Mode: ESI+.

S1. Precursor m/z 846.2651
main peaks: 175.039 [C10H7O3+]; 193.049 [C10H9O4+]; 147.044 [C9H7O2+]; 235.060 [C12H11O5+]; 319.081 [C16H15O7+]; 165.054 [C9H9O3+]; 571.144; 337.091 [C16H17O8+] | other peaks: 253.070 [C12H13O6+]; 397.112 [C18H21O10+]; 379.101 [C18H19O9+]; 309.096 [C15H17O7+]; 119.049 [C8H7O+]; 99.044
Assignment: [M+NH4]+ of C36H44O22; a weak lead is CC(=O)OCC1=CC(O)C2C(C(=O)OC3C(OC4OC=C5C(=O)OC6C=C(COC(C)=O)C4C56)OC(CO)C(O)C3O)=COC(OC3OC(CO)C(O)C(O)C3O)C12 or something close to it. RT 267 s.
Ranked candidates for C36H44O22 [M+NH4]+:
- CC(=O)OCC1=CC(O)C2C(C(=O)OC3C(OC4OC=C5C(=O)OC6C=C(COC(C)=O)C4C56)OC(CO)C(O)C3O)=COC(OC3OC(CO)C(O)C(O)C3O)C12: 0.38
- CC(=O)OCC1=CC(O)C2C(C(=O)OCC3OC(OC4OC=C5C(=O)OC6C=C(COC(C)=O)C4C56)C(O)C(O)C3O)=COC(OC3OC(CO)C(O)C(O)C3O)C12: 0.23
- other: 0.39

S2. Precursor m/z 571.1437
main peaks: 175.039 [C10H7O3+]; 319.081 [C16H15O7+]; 571.143 [C28H27O13+ precursor]
Assignment: Ion formula probably C28H27O13+. RT 268 s.

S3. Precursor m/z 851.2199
main peaks: 599.157 [C24H32NaO16+]; 455.115 [C18H24NaO12+]; 275.052 [C12H12NaO6+] | other peaks: 851.219 [C36H44NaO22+ precursor]; 437.105 [C18H22NaO11+]; 419.094; 617.168
Assignment: [M+Na]+ of C36H44O22; a weak lead is CC(=O)OCC1=CC(O)C2C(C(=O)OC3C(OC4OC=C5C(=O)OC6C=C(COC(C)=O)C4C56)OC(CO)C(O)C3O)=COC(OC3OC(CO)C(O)C(O)C3O)C12 or something close to it. RT 268 s.
Ranked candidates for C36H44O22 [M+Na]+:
- CC(=O)OCC1=CC(O)C2C(C(=O)OC3C(OC4OC=C5C(=O)OC6C=C(COC(C)=O)C4C56)OC(CO)C(O)C3O)=COC(OC3OC(CO)C(O)C(O)C3O)C12: 0.40
- CC(=O)OCC1=CC(O)C2C(C(=O)OCC3OC(OC4OC=C5C(=O)OC6C=C(COC(C)=O)C4C56)C(O)C(O)C3O)=COC(OC3OC(CO)C(O)C(O)C3O)C12: 0.20
- CC(=O)OCC1=CC(O)C2C(C(=O)OC3C(O)C(CO)OC(OC4OC=C5C(=O)OC6C=C(COC(C)=O)C4C56)C3O)=COC(OC3OC(CO)C(O)C(O)C3O)C12 (in silico): 0.03
- other: 0.37

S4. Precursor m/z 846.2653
main peaks: 193.049 [C10H9O4+]; 175.039 [C10H7O3+]; 147.044 [C9H7O2+]; 235.059 [C12H11O5+]; 319.080 [C16H15O7+]; 571.144; 165.054 [C9H9O3+]; 337.091 [C16H17O8+] | other peaks: 253.070 [C12H13O6+]; 397.112 [C18H21O10+]; 309.098 [C15H17O7+]; 379.101 [C18H19O9+]; 119.049 [C8H7O+]; 145.049 [C6H9O4+]
Assignment: [M+NH4]+ of C36H44O22; a weak lead is CC(=O)OCC1=CC(O)C2C(C(=O)OC3C(OC4OC=C5C(=O)OC6C=C(COC(C)=O)C4C56)OC(CO)C(O)C3O)=COC(OC3OC(CO)C(O)C(O)C3O)C12 or something close to it. RT 269 s.
Ranked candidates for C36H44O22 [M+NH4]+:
- CC(=O)OCC1=CC(O)C2C(C(=O)OC3C(OC4OC=C5C(=O)OC6C=C(COC(C)=O)C4C56)OC(CO)C(O)C3O)=COC(OC3OC(CO)C(O)C(O)C3O)C12: 0.38
- CC(=O)OCC1=CC(O)C2C(C(=O)OCC3OC(OC4OC=C5C(=O)OC6C=C(COC(C)=O)C4C56)C(O)C(O)C3O)=COC(OC3OC(CO)C(O)C(O)C3O)C12: 0.23
- other: 0.39

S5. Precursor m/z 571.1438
main peaks: 175.039 [C10H7O3+]; 319.081 [C16H15O7+]; 571.143 [C28H27O13+ precursor] | other peaks: 220.104
Assignment: Ion formula probably C28H27O13+. RT 269 s.

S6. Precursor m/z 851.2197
main peaks: 599.157; 455.115 [C18H24NaO12+]; 275.052 [C12H12NaO6+] | other peaks: 851.214 [C36H44NaO22+ precursor]; 437.105 [C18H22NaO11+]; 197.022; 421.653; 419.091; 433.147; 171.043
Assignment: [M+Na]+ of C36H44O22; a weak lead is CC(=O)OCC1=CC(O)C2C(C(=O)OC3C(OC4OC=C5C(=O)OC6C=C(COC(C)=O)C4C56)OC(CO)C(O)C3O)=COC(OC3OC(CO)C(O)C(O)C3O)C12 or something close to it. Likely class: Organooxygen compounds. RT 269 s.
Ranked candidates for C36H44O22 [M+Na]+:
- CC(=O)OCC1=CC(O)C2C(C(=O)OC3C(OC4OC=C5C(=O)OC6C=C(COC(C)=O)C4C56)OC(CO)C(O)C3O)=COC(OC3OC(CO)C(O)C(O)C3O)C12: 0.40
- CC(=O)OCC1=CC(O)C2C(C(=O)OCC3OC(OC4OC=C5C(=O)OC6C=C(COC(C)=O)C4C56)C(O)C(O)C3O)=COC(OC3OC(CO)C(O)C(O)C3O)C12: 0.20
- CC(=O)OCC1=CC(O)C2C(C(=O)OC3C(O)C(CO)OC(OC4OC=C5C(=O)OC6C=C(COC(C)=O)C4C56)C3O)=COC(OC3OC(CO)C(O)C(O)C3O)C12 (in silico): 0.03
- other: 0.37

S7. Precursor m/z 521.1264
main peaks: 521.126 [C22H26NaO13+ precursor]; 503.114 [C22H24NaO12+ (H2O lost)] | other peaks: 389.081; 371.070; 58.887
Assignment: Ion formula probably C22H26NaO13+. RT 271 s.

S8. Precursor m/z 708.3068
main peaks: 169.122 [C10H17O2+]; 187.132 [C10H19O3+]; 331.174 [C16H27O7+]; 123.117 [C9H15+]; 295.153 [C16H23O5+]; 151.111 [C10H15O+]; 81.070 [C6H9+]; 127.039 [C6H7O3+]; 313.164 [C16H25O6+] | other peaks: 95.086 [C7H11+]; 277.143 [C16H21O4+]; 109.029 [C6H5O2+]; 141.127 [C9H17O+]; 67.055 [C5H7+]
Assignment: Likely formula C31H46O17 ([M+NH4]+, ion C31H50NO17+). RT 272 s.

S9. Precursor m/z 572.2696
main peaks: 167.070 [C9H11O3+]; 405.190 [C22H29O7+]; 193.085 [C11H13O3+]; 355.153; 163.075 [C10H11O2+]; 387.178 | other peaks: 181.086 [C10H13O3+]; 177.091 [C11H13O2+]; 237.112 [C13H17O4+]; 233.116 [C14H17O3+]; 179.070 [C10H11O3+]; 323.127; 151.075 [C9H11O2+]; 219.101 [C13H15O3+]
Assignment: [M+NH4]+ of C27H38O12; a weak lead is Ssioriside, COc1cc(CC(CO)C(COC2OCC(O)C(O)C2O)Cc2cc(OC)c(O)c(OC)c2)cc(OC)c1O or something close to it. Likely class: Lignan glycosides. RT 272 s.
Ranked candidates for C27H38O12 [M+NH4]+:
- Ssioriside, COc1cc(CC(CO)C(COC2OCC(O)C(O)C2O)Cc2cc(OC)c(O)c(OC)c2)cc(OC)c1O: 0.69
- other: 0.31

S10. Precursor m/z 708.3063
main peaks: 169.122 [C10H17O2+]; 123.117 [C9H15+]; 331.174 [C16H27O7+]; 187.132 [C10H19O3+]; 295.154 [C16H23O5+]; 151.112 [C10H15O+]; 81.070 [C6H9+]; 127.039 [C6H7O3+]; 313.165 [C16H25O6+] | other peaks: 95.086 [C7H11+]; 109.029 [C6H5O2+]; 277.144; 85.029 [C4H5O2+]; 141.127 [C9H17O+]
Assignment: Likely formula C31H46O17 ([M+NH4]+, ion C31H50NO17+). RT 274 s.

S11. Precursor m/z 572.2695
main peaks: 167.070 [C9H11O3+]; 405.190 [C22H29O7+]; 193.086 [C11H13O3+]; 355.153; 163.075 [C10H11O2+]; 387.179 | other peaks: 181.086 [C10H13O3+]; 233.117 [C14H17O3+]; 237.112 [C13H17O4+]; 179.070 [C10H11O3+]; 177.091 [C11H13O2+]; 161.060; 151.075; 251.128
Assignment: [M+NH4]+ of C27H38O12; a weak lead is Ssioriside, COc1cc(CC(CO)C(COC2OCC(O)C(O)C2O)Cc2cc(OC)c(O)c(OC)c2)cc(OC)c1O or something close to it. Likely class: Lignan glycosides. RT 274 s.
Ranked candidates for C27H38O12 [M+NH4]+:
- Ssioriside, COc1cc(CC(CO)C(COC2OCC(O)C(O)C2O)Cc2cc(OC)c(O)c(OC)c2)cc(OC)c1O: 0.69
- other: 0.31

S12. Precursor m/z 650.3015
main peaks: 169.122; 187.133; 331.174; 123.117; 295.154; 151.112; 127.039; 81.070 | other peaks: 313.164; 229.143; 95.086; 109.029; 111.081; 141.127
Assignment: Formula candidates: C29H48NO15+ 0.86. Top candidate: [M+NH4]+ of C29H44O15. Assuming C29H48NO15+: assigned ions: 331.174 C16H27O7+, 313.164 C16H25O6+, 295.154 C16H23O5+, 229.143 C12H21O4+, 187.133 C10H19O3+, 169.122 C10H17O2+, 151.112 C10H15O+, 141.127 C9H17O+, 127.039 C6H7O3+, 123.117 C9H15+, 111.081 C7H11O+, 109.029 C6H5O2+, 95.086 C7H11+, 81.070 C6H9+. RT 280 s.

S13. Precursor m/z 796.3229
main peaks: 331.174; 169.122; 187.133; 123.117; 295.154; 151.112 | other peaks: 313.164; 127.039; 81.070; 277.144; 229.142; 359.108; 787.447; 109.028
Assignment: Small ions: 169.122 C10H17O2+, 151.112 C10H15O+, 127.039 C6H7O3+, 123.117 C9H15+, 81.070 C6H9+. RT 281 s.

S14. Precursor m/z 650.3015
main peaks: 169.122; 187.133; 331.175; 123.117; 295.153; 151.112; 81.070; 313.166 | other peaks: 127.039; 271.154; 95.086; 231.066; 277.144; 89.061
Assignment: Formula candidates: C29H48NO15+ 0.72. Top candidate: [M+NH4]+ of C29H44O15. Assuming C29H48NO15+: fragment formulas: 331.175 C16H27O7+, 295.153 C16H23O5+, 277.144 C16H21O4+, 271.154 C14H23O5+, 187.133 C10H19O3+, 169.122 C10H17O2+, 151.112 C10H15O+, 127.039 C6H7O3+, 123.117 C9H15+, 81.070 C6H9+. RT 281 s.

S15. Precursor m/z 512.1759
main peaks: 147.044 [C9H7O2+]; 193.049 [C10H9O4+]; 175.039 [C10H7O3+]; 165.054 [C9H9O3+]; 297.075 | other peaks: 105.034 [C7H5O+]; 315.085 [C17H15O6+]; 119.049 [C8H7O+]; 123.044; 149.059; 95.049
Assignment: [M+NH4]+ of C23H26O12; a weak lead is O=C(O)C1=COC(OC2OC(CO)C(O)C(O)C2O)C2C(COC(=O)c3ccccc3)=CCC12O or something close to it. Likely class: Prenol lipids. RT 286 s.
Ranked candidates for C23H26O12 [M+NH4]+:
- O=C(O)C1=COC(OC2OC(CO)C(O)C(O)C2O)C2C(COC(=O)c3ccccc3)=CCC12O: 0.20
- O=C(O)C1=COC(OC2OC(CO)C(O)C(O)C2O)C2C(COC(=O)c3ccccc3)=CC(O)C12: 0.18
- other: 0.62

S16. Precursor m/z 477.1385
main peaks: 147.044 [C9H7O2+]; 175.039 [C10H7O3+]; 165.054 [C9H9O3+]; 193.049 [C10H9O4+]; 105.034 [C7H5O+] | other peaks: 119.049 [C8H7O+]; 297.075 [C17H13O5+]; 123.044 [C7H7O2+]; 91.055; 315.085; 312.094; 149.060; 95.049
Assignment: [M+H]+ of C23H24O11; a weak lead is O=C1OC2C=C(COC(=O)c3ccccc3)C3C(OC4OC(CO)C(O)C(O)C4O)OC=C1C23 or something close to it. Likely class: Prenol lipids. RT 286 s.
Ranked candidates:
- O=C1OC2C=C(COC(=O)c3ccccc3)C3C(OC4OC(CO)C(O)C(O)C4O)OC=C1C23 as [M+H]+: 0.35
- O=C(O)C1=COC(OC2OC(CO)C(O)C(O)C2O)C2C(COC(=O)c3ccccc3)=CC(O)C12 as [M+H-H2O]+: 0.08
- O=C(O)C1=COC(OC2OC(CO)C(O)C(O)C2O)C2C(COC(=O)c3ccccc3)=CCC12O as [M+H-H2O]+: 0.06
- other: 0.51

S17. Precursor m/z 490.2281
main peaks: 85.029 [C4H5O2+]; 129.054 [C6H9O3+]; 71.050 [C4H7O+]; 147.065 [C6H11O4+] | other peaks: 165.091 [C10H13O2+]; 164.091 [C6H14NO4+]; 57.034 [C3H5O+]; 127.038 [C6H7O3+]; 111.044 [C6H7O2+]; 83.050 [C5H7O+]; 145.049 [C6H9O4+]; 75.045; 97.029; 255.086
Assignment: [M+NH4]+ of C22H32O11; a weak lead is Eugenol rutinoside, C=CCc1ccc(OC2OC(COC3OC(C)C(O)C(O)C3O)C(O)C(O)C2O)c(OC)c1 or something close to it. RT 288 s.
Ranked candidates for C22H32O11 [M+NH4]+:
- Eugenol rutinoside, C=CCc1ccc(OC2OC(COC3OC(C)C(O)C(O)C3O)C(O)C(O)C2O)c(OC)c1: 0.35
- other: 0.65

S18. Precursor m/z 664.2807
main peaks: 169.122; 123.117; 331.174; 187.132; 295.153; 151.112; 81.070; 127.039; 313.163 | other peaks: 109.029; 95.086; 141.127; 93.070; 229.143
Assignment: Formula candidates: C29H46NO16+ 0.88. Top candidate: [M+NH4]+ of C29H42O16. Assuming C29H46NO16+: assigned ions: 331.174 C16H27O7+, 313.163 C16H25O6+, 295.153 C16H23O5+, 229.143 C12H21O4+, 187.132 C10H19O3+, 169.122 C10H17O2+, 151.112 C10H15O+, 141.127 C9H17O+, 127.039 C6H7O3+, 123.117 C9H15+, 109.029 C6H5O2+, 95.086 C7H11+, 93.070 C7H9+, 81.070 C6H9+. RT 288 s.

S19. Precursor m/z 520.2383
main peaks: 195.101 [C11H15O3+]; 85.029 [C4H5O2+]; 129.055 [C6H9O3+]; 71.050 [C4H7O+]; 147.065 [C6H11O4+]; 163.075 [C10H11O2+] | other peaks: 164.092 [C6H14NO4+]; 83.050 [C5H7O+]; 305.139; 207.101 [C12H15O3+]; 75.045 [C3H7O2+]; 127.039 [C6H7O3+]; 162.076 [C6H12NO4+]; 154.062
Assignment: [M+NH4]+ of C23H34O12; a weak lead is C=CCc1cc(OC)c(OC2OC(COC3OC(C)C(O)C(O)C3O)C(O)C(O)C2O)c(OC)c1 or something close to it. Likely class: Organooxygen compounds. RT 289 s.
Ranked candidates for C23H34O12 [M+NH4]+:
- C=CCc1cc(OC)c(OC2OC(COC3OC(C)C(O)C(O)C3O)C(O)C(O)C2O)c(OC)c1: 0.38
- other: 0.62

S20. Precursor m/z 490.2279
main peaks: 85.029 [C4H5O2+]; 129.054 [C6H9O3+]; 71.050 [C4H7O+]; 147.065 [C6H11O4+] | other peaks: 165.091 [C10H13O2+]; 164.091 [C6H14NO4+]; 127.039 [C6H7O3+]; 57.034 [C3H5O+]; 145.049 [C6H9O4+]; 83.049; 75.045; 111.044; 146.081; 87.044
Assignment: [M+NH4]+ of C22H32O11; a weak lead is Eugenol rutinoside, C=CCc1ccc(OC2OC(COC3OC(C)C(O)C(O)C3O)C(O)C(O)C2O)c(OC)c1 or something close to it. RT 290 s.
Ranked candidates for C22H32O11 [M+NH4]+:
- Eugenol rutinoside, C=CCc1ccc(OC2OC(COC3OC(C)C(O)C(O)C3O)C(O)C(O)C2O)c(OC)c1: 0.35
- other: 0.65

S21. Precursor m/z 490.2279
main peaks: 85.029 [C4H5O2+]; 129.054 [C6H9O3+]; 71.050 [C4H7O+]; 147.065 [C6H11O4+] | other peaks: 165.091 [C10H13O2+]; 164.091 [C6H14NO4+]; 127.038 [C6H7O3+]; 224.770; 287.123; 302.775; 337.096; 75.045 [C3H7O2+]; 79.922; 58.023
Assignment: [M+NH4]+ of C22H32O11; a weak lead is Eugenol rutinoside, C=CCc1ccc(OC2OC(COC3OC(C)C(O)C(O)C3O)C(O)C(O)C2O)c(OC)c1 or something close to it. RT 290 s.
Ranked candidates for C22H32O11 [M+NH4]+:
- Eugenol rutinoside, C=CCc1ccc(OC2OC(COC3OC(C)C(O)C(O)C3O)C(O)C(O)C2O)c(OC)c1: 0.35
- other: 0.65

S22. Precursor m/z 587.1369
main peaks: 587.134 [C26H28NaO14+ precursor]; 275.031 [C15H8NaO4+]; 317.083 [C11H18NaO9+] | other peaks: 482.943; 567.774; 549.319; 298.749; 119.041; 163.150; 259.064; 131.116
Assignment: [M+Na]+ of C26H28O14; probably lucidin 3-O-beta-primveroside, O=C1c2ccccc2C(=O)c2c1cc(OC1OC(COC3OCC(O)C(O)C3O)C(O)C(O)C1O)c(CO)c2O or a near isomer. Likely class: Anthracenes. RT 294 s.
Ranked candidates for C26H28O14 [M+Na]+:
- lucidin 3-O-beta-primveroside, O=C1c2ccccc2C(=O)c2c1cc(OC1OC(COC3OCC(O)C(O)C3O)C(O)C(O)C1O)c(CO)c2O: 0.77
- O=C1c2ccccc2C(=O)c2c1cc(OC1OC(COC3OC(CO)C(O)C3O)C(O)C(O)C1O)c(CO)c2O: 0.04
- O=C1c2ccccc2C(=O)c2c1cc(OC1OC(COC3CC(O)C(O)C(O)O3)C(O)C(O)C1O)c(CO)c2O: 0.03
- other: 0.16

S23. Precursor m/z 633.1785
main peaks: 633.177 [C28H34NaO15+ precursor]; 335.093 [C11H20NaO10+] | other peaks: 317.084 [C11H18NaO9+]; 511.142; 493.132; 321.072 [C17H14NaO5+]; 467.155 [C22H27O11+]; 217.047 [C10H10NaO4+]; 584.640; 554.223; 274.057; 370.863
Assignment: Likely formula C28H34O15 ([M+Na]+, ion C28H34NaO15+). RT 296 s.
Ranked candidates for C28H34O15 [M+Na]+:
- O=C(O)C1=COC(OC2OC(COC3OCC(O)C(O)C3O)C(O)C(O)C2O)C2=C(COC(=O)c3ccccc3)CCC12: 0.25
- other: 0.75

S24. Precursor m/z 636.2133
main peaks: 263.054 [C13H11O6+]; 295.080 [C14H15O7+] | other peaks: 330.392; 85.029 [C4H5O2+]
Assignment: Likely formula C26H34O17 ([M+NH4]+, ion C26H38NO17+). Another ion of the same compound would help confirm this. RT 297 s.

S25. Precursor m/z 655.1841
main peaks: 623.157 [C26H32NaO16+ (CH4O lost)]; 655.182 [C27H36NaO17+ precursor] | other peaks: 299.052 [C14H12NaO6+]; 347.096 [C14H19O10+]; 580.978; 478.051; 318.802; 79.012; 253.143; 173.883
Assignment: Ion formula probably C27H36NaO17+. RT 301 s.

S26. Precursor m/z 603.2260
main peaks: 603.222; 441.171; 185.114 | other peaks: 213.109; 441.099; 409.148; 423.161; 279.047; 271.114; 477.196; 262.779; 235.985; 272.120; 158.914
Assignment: Precursor loses C6H12O6 to 423.161. Formula candidates: C25H40NaO15+ 0.13. RT 301 s.

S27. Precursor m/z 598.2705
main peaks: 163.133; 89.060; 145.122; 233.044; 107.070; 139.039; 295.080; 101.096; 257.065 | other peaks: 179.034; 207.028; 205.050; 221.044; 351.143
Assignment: Small ions: 163.133 C8H19O3+, 145.122 C8H17O2+, 139.039 C7H7O3+, 107.070 C4H11O3+, 101.096 C6H13O+, 89.060 C4H9O2+. Often a marker: 89.060 (polyethylene glycol unit); isomers are possible. RT 302 s.

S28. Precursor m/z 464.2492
main peaks: 135.117 [C10H15+]; 107.086 [C8H11+]; 93.070 [C7H9+] | other peaks: 115.039 [C5H7O3+]; 73.029 [C3H5O2+]; 97.029 [C5H5O2+]; 145.049 [C6H9O4+]; 85.029 [C4H5O2+]; 133.049 [C5H9O4+]; 127.039 [C6H7O3+]; 297.063; 289.681; 87.045; 241.070
Assignment: [M+NH4]+ of C21H34O10; a weak lead is CC1(C)C2CC=C(COC3OC(COC4OCC(O)C(O)C4O)C(O)C(O)C3O)C1C2 or something close to it. RT 304 s.

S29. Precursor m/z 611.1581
main peaks: 579.131 [C26H27O15+ (CH4O lost)]; 285.036; 317.087 [C13H17O9+]; 611.157 [C27H31O16+ precursor] | other peaks: 316.056; 284.028; 356.072; 280.295; 427.768; 101.849; 51.079; 52.049
Assignment: Ion formula probably C27H31O16+. This scan alone may not settle the call. RT 307 s.

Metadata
Sample origin: Pentas
MS platform: Orbitrap Fusion
Setting: botanical garden, adult live plants
Material: stem
Title: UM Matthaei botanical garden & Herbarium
